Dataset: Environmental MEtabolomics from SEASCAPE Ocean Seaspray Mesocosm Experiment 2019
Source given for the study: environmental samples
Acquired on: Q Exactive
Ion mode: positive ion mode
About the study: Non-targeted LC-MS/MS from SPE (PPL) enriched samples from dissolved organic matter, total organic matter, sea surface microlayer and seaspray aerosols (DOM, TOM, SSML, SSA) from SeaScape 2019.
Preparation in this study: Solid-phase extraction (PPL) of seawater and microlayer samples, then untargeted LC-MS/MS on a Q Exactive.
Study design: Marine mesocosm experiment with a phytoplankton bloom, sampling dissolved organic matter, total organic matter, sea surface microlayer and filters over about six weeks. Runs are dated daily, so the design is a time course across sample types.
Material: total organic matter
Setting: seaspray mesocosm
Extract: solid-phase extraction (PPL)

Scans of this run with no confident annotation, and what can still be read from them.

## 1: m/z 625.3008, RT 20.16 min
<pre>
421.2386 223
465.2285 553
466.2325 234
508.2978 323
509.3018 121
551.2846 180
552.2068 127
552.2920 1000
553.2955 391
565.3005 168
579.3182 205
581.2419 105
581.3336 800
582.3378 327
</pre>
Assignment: Tentative composition C36H41N4O6+. This scan alone may not settle the call.

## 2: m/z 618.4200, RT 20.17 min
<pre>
57.0697 26
59.0490 103 <C3H7O+>
71.0853 95 <C5H11+>
85.1010 69 <C6H13+>
87.0438 58 <C4H7O2+>
89.0598 45 <C4H9O2+>
117.0545 1000 <C5H9O3+>
121.0648 88 <C8H9O+>
147.0802 65 <C10H11O+>
149.0963 32
161.0806 49 <C7H13O4+>
165.0909 45 <C10H13O2+>
247.2057 286 <C17H27O+>
291.2320 135 <C19H31O2+>
</pre>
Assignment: [M+NH4]+ of C32H56O10; a weak lead is CCCCCCCCCc1ccc(OCCOCCOCCOCCOCCOCCOCCOCC(=O)OC)cc1 or something close to it. Likely class: Phenol ethers.
Candidates for C32H56O10 [M+NH4]+, with the chance of each: CCCCCCCCCc1ccc(OCCOCCOCCOCCOCCOCCOCCOCC(=O)OC)cc1 0.35 | CCCCCCCCCc1ccc(OCCOCCOCCOCCOCCOCCOCCOCCC(=O)O)cc1 0.07 | none of these 0.58

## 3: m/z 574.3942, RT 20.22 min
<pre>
59.0490 90 <C3H7O+>
71.0854 105 <C5H11+>
85.1011 85 <C6H13+>
87.0440 61 <C4H7O2+>
89.0596 41 <C4H9O2+>
117.0546 1000 <C5H9O3+>
118.0580 40
121.0648 117 <C8H9O+>
147.0807 60 <C10H11O+>
161.0812 52 <C7H13O4+>
165.0911 51 <C10H13O2+>
247.2060 248 <C17H27O+>
248.2091 38
291.2321 118 <C19H31O2+>
</pre>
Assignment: [M+NH4]+ of C30H52O9; a weak lead is CCCCCCCCCc1ccc(OCCOCCOCCOCCOCCOCCOCC(=O)OC)cc1 or something close to it. Likely class: Phenol ethers.
Candidates for C30H52O9 [M+NH4]+, with the chance of each: CCCCCCCCCc1ccc(OCCOCCOCCOCCOCCOCCOCC(=O)OC)cc1 0.41 | CCCCCCCCCc1ccc(OCCOCCOCCOCCOCCOCCOCCC(=O)O)cc1 0.19 | none of these 0.40

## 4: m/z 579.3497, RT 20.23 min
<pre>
115.0862 117
155.0312 260 <C5H8NaO4+>
155.0675 104 <C6H12NaO3+>
199.0574 311 <C7H12NaO5+>
199.0933 93 <C8H16NaO4+>
216.0602 122
227.0896 181 <C9H16NaO5+>
243.0841 150 <C9H16NaO6+>
271.1528 121 <C14H23O5+>
315.1414 139 <C13H24NaO7+>
321.2299 113
453.2096 153 <C21H34NaO9+>
493.2410 1000 <C24H38NaO9+>
494.2430 243
</pre>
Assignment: [M+Na]+ of C30H52O9; a weak lead is CCCCCCCCCc1ccc(OCCOCCOCCOCCOCCOCCOCC(=O)OC)cc1 or something close to it. This ion alone may not settle the call.

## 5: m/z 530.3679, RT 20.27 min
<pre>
59.0489 83 <C3H7O+>
71.0853 97 <C5H11+>
85.1009 80 <C6H13+>
87.0438 48 <C4H7O2+>
117.0544 1000 <C5H9O3+>
118.0578 46
121.0646 129 <C8H9O+>
135.0803 30
147.0803 47 <C10H11O+>
161.0808 48 <C7H13O4+>
165.0910 68 <C10H13O2+>
247.2055 205 <C17H27O+>
248.2089 31
291.2317 101 <C19H31O2+>
</pre>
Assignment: [M+NH4]+ of C28H48O8; a weak lead is CCCCCCCCCc1ccc(OCCOCCOCCOCCOCCOCC(=O)OC)cc1 or something close to it.
Candidates for C28H48O8 [M+NH4]+, with the chance of each: CCCCCCCCCc1ccc(OCCOCCOCCOCCOCCOCC(=O)OC)cc1 0.27 | CCCCCCC(C)(C)c1ccc(OCCOCCOCCOCCOCCOCC(=O)OC)cc1 (in silico) 0.09 | none of these 0.64

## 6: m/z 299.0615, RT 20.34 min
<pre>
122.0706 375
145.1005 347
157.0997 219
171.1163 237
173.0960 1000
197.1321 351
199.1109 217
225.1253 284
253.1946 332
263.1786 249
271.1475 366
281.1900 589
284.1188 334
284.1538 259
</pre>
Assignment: Unknown.

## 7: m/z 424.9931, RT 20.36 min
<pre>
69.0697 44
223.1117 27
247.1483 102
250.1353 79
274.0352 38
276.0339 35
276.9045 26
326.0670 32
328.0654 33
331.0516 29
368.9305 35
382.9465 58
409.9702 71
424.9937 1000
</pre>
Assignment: Precursor loses C3H6 to 382.9465, C4H8 to 368.9305. Small ions: 69.0697 C5H9+.

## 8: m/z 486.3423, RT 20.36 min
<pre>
57.0696 26
59.0489 77 <C3H7O+>
71.0854 110 <C5H11+>
85.1010 86 <C6H13+>
87.0438 30
117.0545 1000 <C5H9O3+>
121.0647 169 <C8H9O+>
135.0804 47 <C9H11O+>
147.0807 50 <C10H11O+>
149.0962 30
161.0810 38
165.0910 73 <C10H13O2+>
247.2056 200 <C17H27O+>
291.2321 71 <C19H31O2+>
</pre>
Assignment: [M+NH4]+ of C26H44O7; a weak lead is CCCCCCCCCc1ccc(OCCOCCOCCOCCOCC(=O)OC)cc1 or something close to it.
Candidates for C26H44O7 [M+NH4]+, with the chance of each: CCCCCCCCCc1ccc(OCCOCCOCCOCCOCC(=O)OC)cc1 0.27 | none of these 0.73
